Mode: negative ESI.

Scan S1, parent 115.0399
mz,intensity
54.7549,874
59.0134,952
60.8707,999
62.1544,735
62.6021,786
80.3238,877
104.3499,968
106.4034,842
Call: Composition C5H7O3-; not identified further. A better scan would help confirm this. Some main peaks are unassigned, so the spectrum may be mixed. The spectrum may be mixed. Retention 8.2 min. CE 35.

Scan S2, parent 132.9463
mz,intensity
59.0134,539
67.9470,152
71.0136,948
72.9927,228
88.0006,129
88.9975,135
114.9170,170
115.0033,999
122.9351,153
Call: Tentative composition CH3Cl2O3-. Another ion of the same compound would help confirm this. Some main peaks are unassigned, so the spectrum may be mixed. The spectrum may be mixed. Retention 8.2 min. CE 35.

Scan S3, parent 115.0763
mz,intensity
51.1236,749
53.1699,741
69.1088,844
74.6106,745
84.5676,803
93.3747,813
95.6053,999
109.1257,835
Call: Tentative composition C6H11O2-. A better scan would help confirm this. Some main peaks are unassigned, so the spectrum may be mixed. The spectrum may be mixed. Retention 8.2 min. CE 35.

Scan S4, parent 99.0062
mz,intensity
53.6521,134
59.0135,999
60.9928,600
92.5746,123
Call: Reads as salt cluster ion (C2H4O3Na-). A better scan would help confirm this. Retention 8.2 min. CE 35.

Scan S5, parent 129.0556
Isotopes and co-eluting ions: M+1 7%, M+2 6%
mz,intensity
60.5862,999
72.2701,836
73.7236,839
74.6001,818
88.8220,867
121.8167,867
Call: Tentative composition C6H9O3-. A better scan would help confirm this. Some main peaks are unassigned, so the spectrum may be mixed. Retention 8.3 min. CE 35.

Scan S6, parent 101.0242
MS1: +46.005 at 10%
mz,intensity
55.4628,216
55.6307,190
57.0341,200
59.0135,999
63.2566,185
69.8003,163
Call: Composition C4H5O3-; not identified further. Retention 8.2 min. CE 35.
Fragment ions: 59.0135 = C2H3O2- | 57.0341 = C3H5O-

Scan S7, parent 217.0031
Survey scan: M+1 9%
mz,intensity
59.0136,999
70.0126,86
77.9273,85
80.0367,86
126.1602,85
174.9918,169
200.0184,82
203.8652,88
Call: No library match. Candidate ion formulas, none certain: C4H11O6P2- 0.38. Precursor loses C2H2O to 174.9918. Retention 8.2 min. CE 35.

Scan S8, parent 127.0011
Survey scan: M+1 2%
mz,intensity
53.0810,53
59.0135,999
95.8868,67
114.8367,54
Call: Tentative composition C3H4NaO4-. Another ion of the same compound would help confirm this. Retention 8.2 min. CE 35.
Fragment ions: 59.0135 = C2H3O2-

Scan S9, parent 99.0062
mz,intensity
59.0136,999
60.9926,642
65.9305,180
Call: Reads as salt cluster ion (C2H4O3Na-). A better scan would help confirm this. Retention 8.3 min. CE 35.

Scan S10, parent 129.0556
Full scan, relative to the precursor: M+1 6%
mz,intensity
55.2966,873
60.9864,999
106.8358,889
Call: Tentative composition C6H9O3-. A better scan would help confirm this. Some main peaks are unassigned, so the spectrum may be mixed. Retention 8.2 min. CE 35.

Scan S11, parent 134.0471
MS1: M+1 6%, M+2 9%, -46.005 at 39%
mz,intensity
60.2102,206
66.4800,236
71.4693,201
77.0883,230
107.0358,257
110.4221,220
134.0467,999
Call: Composition C5H4N5-; not identified further. A better scan would help confirm this. Retention 8.2 min. CE 35.

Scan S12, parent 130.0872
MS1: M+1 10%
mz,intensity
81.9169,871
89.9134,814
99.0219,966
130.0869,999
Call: Tentative composition C6H12NO2-. Some main peaks are unassigned, so the spectrum may be mixed. Retention 8.2 min. CE 35.

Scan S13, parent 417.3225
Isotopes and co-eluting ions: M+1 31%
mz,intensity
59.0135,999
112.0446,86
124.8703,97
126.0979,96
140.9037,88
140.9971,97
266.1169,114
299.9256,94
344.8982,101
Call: Tentative composition C23H45O6-. Retention 8.2 min. CE 35.
Fragment ions: 59.0135 = C2H3O2-

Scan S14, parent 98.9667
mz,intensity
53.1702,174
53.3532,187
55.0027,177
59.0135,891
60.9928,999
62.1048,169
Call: Tentative composition CH2ClO3-. The selected precursor is its M+2 isotope peak. The spectrum may be mixed. Retention 8.2 min. CE 35.

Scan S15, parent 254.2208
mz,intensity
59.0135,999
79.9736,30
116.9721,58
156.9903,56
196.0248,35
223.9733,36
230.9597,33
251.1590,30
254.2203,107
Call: Tentative composition C16H29O2-. The selected precursor is its M+1 isotope peak. The spectrum may be mixed. Retention 8.2 min. CE 35.

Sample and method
Source: Vibrio cholerae
Instrument: Thermo Fusion Orbitrap
Run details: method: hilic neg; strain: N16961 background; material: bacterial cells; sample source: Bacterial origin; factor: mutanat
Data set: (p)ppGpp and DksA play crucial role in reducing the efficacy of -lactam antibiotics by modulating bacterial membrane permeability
